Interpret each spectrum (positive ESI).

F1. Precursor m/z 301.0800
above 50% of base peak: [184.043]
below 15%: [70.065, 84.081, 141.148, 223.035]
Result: Tentative formulas, best first: C16H14FN2OS+ 0.08. Fragments with one fitting formula: 84.081 C5H10N+, 70.065 C4H8N+. It comes off at 98 s.

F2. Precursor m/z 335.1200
above 50% of base peak: [335.122 [C14H20N2NaO6+ precursor]]
15-50%: [127.039 [C6H7O3+], 162.055 [C9H8NO2+ loss of C5H12NNaO4], 275.100 [C12H16N2NaO4+ loss of C2H4O2]]
below 15%: [84.081 [C5H10N+], 86.101, 123.079 [C6H12NaO+], 132.926, 133.093, 190.050 [C10H8NO3+ loss of C4H12NNaO3], 196.886, 208.061 [C10H10NO4+ loss of C4H10NNaO2]]
Result: Tentative composition C14H20N2NaO6+. Another ion of the same compound would help confirm this. It comes off at 92 s.

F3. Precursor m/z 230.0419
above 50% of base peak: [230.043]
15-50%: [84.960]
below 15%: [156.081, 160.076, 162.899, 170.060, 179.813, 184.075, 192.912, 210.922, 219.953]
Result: Reads as inorganic or metal-containing ion. It comes off at 90 s.

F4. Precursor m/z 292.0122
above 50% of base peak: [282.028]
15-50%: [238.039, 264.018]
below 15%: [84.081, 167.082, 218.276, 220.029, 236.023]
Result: Reads as metal adduct ion. It comes off at 91 s.

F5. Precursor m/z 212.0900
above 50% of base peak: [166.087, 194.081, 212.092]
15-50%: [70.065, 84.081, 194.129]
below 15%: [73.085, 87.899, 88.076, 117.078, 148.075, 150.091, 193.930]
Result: Precursor loses CH2O2 + H2O to 148.075. Fragments with one fitting formula: 150.091 C9H12NO+, 88.076 C4H10NO+, 84.081 C5H10N+, 70.065 C4H8N+. Often a marker: 84.081 (lysine or pipecolate immonium), 70.065 (proline immonium); isomers are possible. It comes off at 127 s.

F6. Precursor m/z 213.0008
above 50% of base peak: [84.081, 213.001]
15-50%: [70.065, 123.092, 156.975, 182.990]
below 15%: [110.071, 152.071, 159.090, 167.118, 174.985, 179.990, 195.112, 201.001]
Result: Precursor loses CH2O to 182.990. It comes off at 18 s.

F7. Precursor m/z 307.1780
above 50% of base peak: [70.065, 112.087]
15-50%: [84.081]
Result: Tentative formulas, best first: C12H27N4O3S+ 0.17. Fragments with one fitting formula: 84.081 C5H10N+, 70.065 C4H8N+. Often a marker: 84.081 (lysine or pipecolate immonium), 70.065 (proline immonium); isomers are possible. It comes off at 122 s.

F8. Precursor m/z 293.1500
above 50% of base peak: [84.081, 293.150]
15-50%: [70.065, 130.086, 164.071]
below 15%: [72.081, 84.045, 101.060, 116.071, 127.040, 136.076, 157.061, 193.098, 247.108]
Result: Tentative formulas, best first: C15H21N2O4+ 0.20. Fragments with one fitting formula: 157.061 C6H9N2O3+, 136.076 C8H10NO+, 127.040 C6H7O3+, 116.071 C5H10NO2+, 84.081 C5H10N+, 84.045 C4H6NO+, 72.081 C4H10N+, 70.065 C4H8N+. Often a marker: 84.081 (lysine or pipecolate immonium), 70.065 (proline immonium); isomers are possible. It comes off at 28 s.

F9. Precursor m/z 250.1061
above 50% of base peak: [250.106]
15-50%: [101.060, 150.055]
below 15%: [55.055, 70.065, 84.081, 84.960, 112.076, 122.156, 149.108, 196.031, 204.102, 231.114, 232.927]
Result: Precursor loses CH2O2 to 204.102. Fragments with one fitting formula: 112.076 C6H10NO+, 101.060 C5H9O2+, 84.081 C5H10N+, 70.065 C4H8N+, 55.055 C4H7+. Often a marker: 84.081 (lysine or pipecolate immonium), 70.065 (proline immonium); isomers are possible. It comes off at 58 s.

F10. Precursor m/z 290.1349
above 50% of base peak: [290.134 [C11H20N3O6+ precursor]]
15-50%: [70.065 [C4H8N+], 84.081 [C5H10N+], 146.092 [C5H12N3O2+ loss of C6H8O4]]
below 15%: [86.060 [C4H8NO+], 87.044 [C4H7O2+], 114.066 [C4H8N3O+ loss of C7H12O5], 116.071 [C5H10NO2+ loss of C6H10N2O4], 130.086 [C6H12NO2+ loss of C5H8N2O4], 174.087 [C6H12N3O3+ loss of C5H8O3], 175.119, 200.103 [C8H14N3O3+ loss of C3H6O3], 229.130, 272.124 [C11H18N3O5+ loss of H2O]]
Result: Tentative composition C11H20N3O6+. This scan alone may not settle the call. It comes off at 17 s.

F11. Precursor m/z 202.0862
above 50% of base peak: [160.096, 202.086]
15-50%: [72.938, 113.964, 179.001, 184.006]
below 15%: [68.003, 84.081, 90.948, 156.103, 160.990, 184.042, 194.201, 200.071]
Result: No annotation. It comes off at 65 s.

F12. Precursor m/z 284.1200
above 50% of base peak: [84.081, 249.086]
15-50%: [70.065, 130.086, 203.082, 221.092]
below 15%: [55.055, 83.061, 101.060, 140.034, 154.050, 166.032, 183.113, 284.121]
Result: Fragments with one fitting formula: 130.086 C6H12NO2+, 84.081 C5H10N+, 83.061 C4H7N2+, 70.065 C4H8N+, 55.055 C4H7+. Often a marker: 84.081 (lysine or pipecolate immonium), 70.065 (proline immonium); isomers are possible. It comes off at 39 s.

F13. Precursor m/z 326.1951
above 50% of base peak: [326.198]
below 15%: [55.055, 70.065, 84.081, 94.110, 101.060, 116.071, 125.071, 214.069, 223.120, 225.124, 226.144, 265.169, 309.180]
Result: Fragments with one fitting formula: 125.071 C6H9N2O+, 116.071 C5H10NO2+, 101.060 C5H9O2+, 84.081 C5H10N+, 70.065 C4H8N+, 55.055 C4H7+. Often a marker: 84.081 (lysine or pipecolate immonium), 70.065 (proline immonium); isomers are possible. It comes off at 59 s.

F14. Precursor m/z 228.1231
above 50% of base peak: [138.092 [C8H12NO+ loss of C3H6O3], 228.124 [C11H18NO4+ precursor]]
15-50%: [86.097 [C5H12N+ loss of C6H6O4], 116.071 [C5H10NO2+ loss of C6H8O2], 210.077]
below 15%: [65.903, 70.066 [C4H8N+ loss of C7H10O4], 84.081 [C5H10N+ loss of C6H8O4], 127.059, 133.032, 136.077 [C8H10NO+ loss of C3H8O3], 164.108, 192.103, 210.113 [C11H16NO3+ loss of H2O]]
Result: Tentative composition C11H18NO4+. It comes off at 60 s.

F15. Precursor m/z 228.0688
above 50% of base peak: [133.032 [C5H9O2S+ loss of C5H5NO]]
15-50%: [70.065 [C4H8N+ loss of C6H6O3S]]
below 15%: [55.055 [C4H7+ loss of C6H7NO3S], 61.011 [C2H5S+ loss of C8H9NO3], 84.081 [C5H10N+ loss of C5H4O3S], 87.026 [C4H7S+ loss of C6H7NO3], 101.060 [C5H9O2+ loss of C5H5NOS], 128.053 [C6H10NS+ loss of C4H4O3], 138.091 [C8H12NO+ loss of C2H2O2S], 182.118, 228.069 [C10H14NO3S+ precursor]]
Result: Tentative composition C10H14NO3S+. Another ion of the same compound would help confirm this. It comes off at 45 s.

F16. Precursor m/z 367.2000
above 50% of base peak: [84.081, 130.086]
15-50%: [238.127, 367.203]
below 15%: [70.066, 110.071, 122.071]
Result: Tentative formulas, best first: C14H31N4O5S+ 0.16. Fragments with one fitting formula: 130.086 C6H12NO2+, 110.071 C5H8N3+, 84.081 C5H10N+, 70.066 C4H8N+. Often a marker: 84.081 (lysine or pipecolate immonium); isomers are possible. It comes off at 30 s.

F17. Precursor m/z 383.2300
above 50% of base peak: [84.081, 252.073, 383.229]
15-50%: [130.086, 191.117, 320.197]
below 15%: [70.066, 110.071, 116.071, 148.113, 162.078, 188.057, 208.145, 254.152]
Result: Fragments with one fitting formula: 148.113 C10H14N+, 130.086 C6H12NO2+, 116.071 C5H10NO2+, 110.071 C5H8N3+, 84.081 C5H10N+, 70.066 C4H8N+. Often a marker: 84.081 (lysine or pipecolate immonium); isomers are possible. It comes off at 35 s.

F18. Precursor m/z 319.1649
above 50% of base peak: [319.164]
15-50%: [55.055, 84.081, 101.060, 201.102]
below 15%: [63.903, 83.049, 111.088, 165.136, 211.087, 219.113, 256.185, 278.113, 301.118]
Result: Tentative formulas, best first: C17H23N2O4+ 0.73. If C17H23N2O4+: peaks explained: 219.113 C12H15N2O2+, 201.102 C12H13N2O+, 101.060 C5H9O2+, 84.081 C5H10N+, 83.049 C5H7O+, 55.055 C4H7+. It comes off at 63 s.

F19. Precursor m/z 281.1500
above 50% of base peak: [281.150 [C14H21N2O4+ precursor]]
15-50%: [84.081 [C5H10N+ loss of C9H11NO4], 101.060 [C5H9O2+ loss of C9H12N2O2]]
below 15%: [55.055 [C4H7+], 70.066 [C4H8N+], 120.081 [C8H10N+ loss of C6H11NO4], 130.087 [C6H12NO2+ loss of C8H9NO2], 151.123 [C9H15N2+ loss of C5H6O4], 163.087 [C9H11N2O+ loss of C5H10O3], 176.071 [C10H10NO2+ loss of C4H11NO2], 181.097 [C9H13N2O2+ loss of C5H8O2], 182.081 [C9H12NO3+ loss of C5H9NO], 235.180, 263.139 [C14H19N2O3+ loss of H2O]]
Result: C14H21N2O4+; most likely C14H20N2O4 as [M+H]+. No structure assigned. It comes off at 28 s.
Possible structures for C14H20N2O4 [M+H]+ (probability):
- 31% 2-(5-aminopentanoylamino)-3-(4-hydroxyphenyl)propanoic acid, NCCCCC(=O)NC(Cc1ccc(O)cc1)C(=O)O
- 8% Val-Tyr, CC(C)C(N)C(=O)NC(Cc1ccc(O)cc1)C(=O)O
- 61% other

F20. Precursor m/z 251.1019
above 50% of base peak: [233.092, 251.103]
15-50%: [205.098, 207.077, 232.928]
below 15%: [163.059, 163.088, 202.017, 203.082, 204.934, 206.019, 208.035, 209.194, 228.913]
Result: Precursor loses H2O to 233.092. It comes off at 91 s.

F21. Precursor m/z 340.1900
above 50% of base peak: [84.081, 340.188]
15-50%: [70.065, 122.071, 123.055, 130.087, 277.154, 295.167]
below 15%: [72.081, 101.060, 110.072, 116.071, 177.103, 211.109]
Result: Fragments with one fitting formula: 130.087 C6H12NO2+, 122.071 C6H8N3+, 116.071 C5H10NO2+, 101.060 C5H9O2+, 84.081 C5H10N+, 72.081 C4H10N+, 70.065 C4H8N+. Often a marker: 84.081 (lysine or pipecolate immonium), 70.065 (proline immonium); isomers are possible. It comes off at 27 s.

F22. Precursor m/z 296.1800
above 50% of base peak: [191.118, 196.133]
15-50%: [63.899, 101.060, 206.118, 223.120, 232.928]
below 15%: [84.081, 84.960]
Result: Fragments with one fitting formula: 101.060 C5H9O2+, 84.081 C5H10N+. It comes off at 90 s.

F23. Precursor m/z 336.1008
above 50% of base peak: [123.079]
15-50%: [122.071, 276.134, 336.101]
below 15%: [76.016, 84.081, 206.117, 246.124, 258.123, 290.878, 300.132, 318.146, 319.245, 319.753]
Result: Tentative formulas, best first: C15H18N3O4S+ 0.85. Top candidate: [M+H]+ of C15H17N3O4S. If C15H18N3O4S+: main product ions: 276.134 C14H18N3O3+, 258.123 C14H16N3O2+, 246.124 C13H16N3O2+, 206.117 C12H16NO2+, 122.071 C6H8N3+, 84.081 C5H10N+. It comes off at 76 s.

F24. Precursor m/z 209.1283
above 50% of base peak: [209.128 [C11H17N2O2+ precursor]]
15-50%: [162.055]
below 15%: [62.060 [C2H8NO+ loss of C9H9NO], 70.065 [C4H8N+ loss of C7H9NO2], 84.081 [C5H10N+ loss of C6H7NO2], 107.049 [C7H7O+ loss of C4H10N2O], 109.076 [C6H9N2+ loss of C5H8O2], 123.044 [C7H7O2+ loss of C4H10N2], 147.092 [C9H11N2+ loss of C2H6O2], 149.060 [C9H9O2+ loss of C2H8N2], 149.106 [C9H13N2+ loss of C2H4O2], 163.059, 164.107 [C10H14NO+ loss of CH3NO], 191.117 [C11H15N2O+ loss of H2O]]
Result: Ion formula C11H17N2O2+; adduct and structure open. It comes off at 66 s.

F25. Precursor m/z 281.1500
above 50% of base peak: [281.150 [C14H21N2O4+ precursor]]
15-50%: [195.114 [C10H15N2O2+ loss of C4H6O2], 235.143 [C13H19N2O2+ loss of CH2O2]]
below 15%: [60.026, 69.070 [C5H9+], 80.906, 84.081 [C5H10N+ loss of C9H11NO4], 86.097 [C5H12N+ loss of C9H9NO4], 89.042, 96.044 [C5H6NO+ loss of C9H15NO3], 149.097 [C10H13O+ loss of C4H8N2O3], 189.243, 195.955]
Result: [M+H]+ of C14H20N2O4; a weak lead is Tyrosyl-Valine, CC(C)C(NC(=O)C(N)Cc1ccc(O)cc1)C(=O)O or something close to it. This scan alone may not settle the call. It comes off at 125 s.
Possible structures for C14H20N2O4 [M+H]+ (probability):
- 61% Tyrosyl-Valine, CC(C)C(NC(=O)C(N)Cc1ccc(O)cc1)C(=O)O
- 39% other

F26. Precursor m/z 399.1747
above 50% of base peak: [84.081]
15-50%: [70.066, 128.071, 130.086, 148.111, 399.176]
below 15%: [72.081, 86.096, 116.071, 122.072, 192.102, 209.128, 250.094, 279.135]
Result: Fragments with one fitting formula: 148.111 C10H14N+, 128.071 C6H10NO2+, 116.071 C5H10NO2+, 86.096 C5H12N+, 84.081 C5H10N+, 72.081 C4H10N+, 70.066 C4H8N+. Often a marker: 84.081 (lysine or pipecolate immonium), 70.066 (proline immonium); isomers are possible. It comes off at 26 s.

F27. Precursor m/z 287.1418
above 50% of base peak: [89.042 [C4H9S+ loss of C9H14N2O3]]
15-50%: [84.081 [C5H10N+], 287.138]
below 15%: [61.011 [C2H5S+], 70.065 [C4H8N+], 116.071 [C5H10NO2+ loss of C8H13NOS], 127.039 [C6H7O3+ loss of C7H16N2S], 130.086 [C6H12NO2+ loss of C7H11NOS], 142.086 [C7H12NO2+ loss of C6H11NOS], 160.097 [C7H14NO3+ loss of C6H9NS], 211.107 [C10H15N2O3+ loss of C3H8S], 241.118, 269.113, 269.149]
Result: Tentative composition C13H23N2O3S+. It comes off at 24 s.

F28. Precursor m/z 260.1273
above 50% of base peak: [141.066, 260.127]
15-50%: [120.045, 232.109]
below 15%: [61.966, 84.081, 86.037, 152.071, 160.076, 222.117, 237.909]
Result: Fragments with one fitting formula: 84.081 C5H10N+. Often a marker: 84.081 (lysine or pipecolate immonium); isomers are possible. It comes off at 99 s.

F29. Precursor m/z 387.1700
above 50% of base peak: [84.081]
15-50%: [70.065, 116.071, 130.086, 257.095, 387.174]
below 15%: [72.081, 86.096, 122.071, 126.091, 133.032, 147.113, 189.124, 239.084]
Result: Tentative formulas, best first: C21H24FN2O4+ 0.13. Fragments with one fitting formula: 122.071 C6H8N3+, 116.071 C5H10NO2+, 86.096 C5H12N+, 84.081 C5H10N+, 72.081 C4H10N+, 70.065 C4H8N+. Often a marker: 84.081 (lysine or pipecolate immonium), 70.065 (proline immonium); isomers are possible. It comes off at 30 s.

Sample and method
Species: Rattus norvegicus
Mass spectrometer: Q Exactive
Preparation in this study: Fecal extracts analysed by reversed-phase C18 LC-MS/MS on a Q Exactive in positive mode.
Treatment: prebiotic diet
Material: feces
Project: ONR Primary - Rat - fecal
Keywords: ONR, Stool, metabolomics, sleep, GNPS
Repository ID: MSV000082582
